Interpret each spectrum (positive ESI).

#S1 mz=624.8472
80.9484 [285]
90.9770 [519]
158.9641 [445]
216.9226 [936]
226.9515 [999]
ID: Likely inorganic or metal-containing ion. tR 4533 s.

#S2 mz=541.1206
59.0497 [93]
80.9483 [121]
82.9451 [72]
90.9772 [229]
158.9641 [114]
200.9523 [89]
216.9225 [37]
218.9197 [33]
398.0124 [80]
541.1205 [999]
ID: Small ions: 59.0497 C3H7O+. No confident formula. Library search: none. tR 4533 s.

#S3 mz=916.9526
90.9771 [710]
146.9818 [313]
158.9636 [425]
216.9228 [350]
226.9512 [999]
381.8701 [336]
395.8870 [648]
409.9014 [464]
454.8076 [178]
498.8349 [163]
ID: No confident formula. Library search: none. tR 4534 s.

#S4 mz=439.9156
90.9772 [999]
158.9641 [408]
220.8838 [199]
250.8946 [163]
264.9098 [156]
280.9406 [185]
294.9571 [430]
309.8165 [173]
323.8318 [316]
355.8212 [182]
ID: Likely inorganic or metal-containing ion. tR 4534 s.

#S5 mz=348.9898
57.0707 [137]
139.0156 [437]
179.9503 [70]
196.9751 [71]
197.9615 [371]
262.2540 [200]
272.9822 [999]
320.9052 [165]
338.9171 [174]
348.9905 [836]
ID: Tentatively Tris(1-chloro-2-propyl)phosphate, CC(CCl)OP(=O)(OC(C)CCl)OC(C)CCl (C9H18Cl3O4P, [M+Na]+). Likely class: Organic phosphoric acids and derivatives. tR 4534 s.
Fragment ions: 57.0707 = C4H9+; 348.9905 = precursor
Candidates for C9H18Cl3O4P [M+Na]+, with the chance of each: Tris(1-chloro-2-propyl)phosphate, CC(CCl)OP(=O)(OC(C)CCl)OC(C)CCl 50%; Tris(3-chloropropyl) phosphate, O=P(OCCCCl)(OCCCCl)OCCCCl 8%; Tris(2-chloropropyl) phosphate, CC(Cl)COP(=O)(OCC(C)Cl)OCC(C)Cl 6%; bis(1-chloropropan-2-yl) 2-chloropropyl phosphate, CC(Cl)COP(=O)(OC(C)CCl)OC(C)CCl 4%; other 32%

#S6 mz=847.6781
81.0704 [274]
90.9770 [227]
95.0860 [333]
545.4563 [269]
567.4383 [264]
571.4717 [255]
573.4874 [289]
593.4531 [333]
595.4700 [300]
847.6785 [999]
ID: Composition C53H92NaO6+; not identified further. Likely class: Glycerolipids. This scan alone may not settle the call. tR 4536 s.
Fragment ions: 81.0704 = C6H9+; 95.0860 = C7H11+; 545.4563 = C33H62NaO4+; 571.4717 = C35H64NaO4+; 573.4874 = C35H66NaO4+; 595.4700 = C37H64NaO4+; 847.6785 = precursor

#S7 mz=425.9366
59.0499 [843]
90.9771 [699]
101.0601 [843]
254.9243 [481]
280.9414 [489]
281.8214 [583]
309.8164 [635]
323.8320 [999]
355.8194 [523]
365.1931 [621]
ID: Likely inorganic or metal-containing ion. tR 4536 s.

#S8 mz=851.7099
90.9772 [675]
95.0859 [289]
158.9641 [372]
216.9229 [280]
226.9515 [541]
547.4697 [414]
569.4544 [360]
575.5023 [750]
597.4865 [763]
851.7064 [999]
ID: Small ions: 95.0859 C7H11+. No confident formula. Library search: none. tR 4536 s.

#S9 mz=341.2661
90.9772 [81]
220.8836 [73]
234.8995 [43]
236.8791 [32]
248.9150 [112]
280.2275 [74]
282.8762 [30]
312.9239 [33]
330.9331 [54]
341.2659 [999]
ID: No confident formula. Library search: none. tR 4538 s.

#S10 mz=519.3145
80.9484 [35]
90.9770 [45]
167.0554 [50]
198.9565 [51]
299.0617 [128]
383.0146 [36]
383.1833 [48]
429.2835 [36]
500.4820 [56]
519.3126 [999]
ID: No confident formula. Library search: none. tR 4539 s.

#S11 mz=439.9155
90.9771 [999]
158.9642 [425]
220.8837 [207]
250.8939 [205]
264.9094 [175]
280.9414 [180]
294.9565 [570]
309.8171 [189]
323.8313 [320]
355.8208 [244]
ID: Likely inorganic or metal-containing ion. tR 4540 s.

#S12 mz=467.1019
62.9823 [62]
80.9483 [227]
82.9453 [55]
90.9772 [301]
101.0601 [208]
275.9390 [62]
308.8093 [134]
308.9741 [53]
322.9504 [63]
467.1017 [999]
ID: Likely inorganic or metal-containing ion. tR 4540 s.

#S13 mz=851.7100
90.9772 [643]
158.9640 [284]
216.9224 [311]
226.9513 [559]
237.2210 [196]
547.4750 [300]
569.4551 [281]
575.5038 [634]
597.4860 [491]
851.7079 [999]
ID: Composition C53H96NaO6+; not identified further. Likely class: Glycerolipids. tR 4543 s.
Fragment ions: 547.4750 = C35H63O4+; 569.4551 = C35H62NaO4+; 597.4860 = C37H66NaO4+; 851.7079 = precursor

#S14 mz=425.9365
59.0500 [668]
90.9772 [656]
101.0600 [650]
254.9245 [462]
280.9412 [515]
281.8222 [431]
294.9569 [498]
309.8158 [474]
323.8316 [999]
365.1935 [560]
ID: Likely inorganic or metal-containing ion. tR 4543 s.

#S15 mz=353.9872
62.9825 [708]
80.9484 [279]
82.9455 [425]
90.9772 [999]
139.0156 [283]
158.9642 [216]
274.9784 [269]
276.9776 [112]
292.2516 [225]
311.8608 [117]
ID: Likely inorganic or metal-containing ion. tR 4543 s.

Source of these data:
Source: Vulcanidas insolatus
Instrument: Q Exactive
Preparation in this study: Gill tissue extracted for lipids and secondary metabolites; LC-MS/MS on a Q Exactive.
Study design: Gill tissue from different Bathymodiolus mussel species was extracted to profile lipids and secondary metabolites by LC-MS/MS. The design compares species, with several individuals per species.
Material: gill tissue
Title: Bathymodiolus comp
Repository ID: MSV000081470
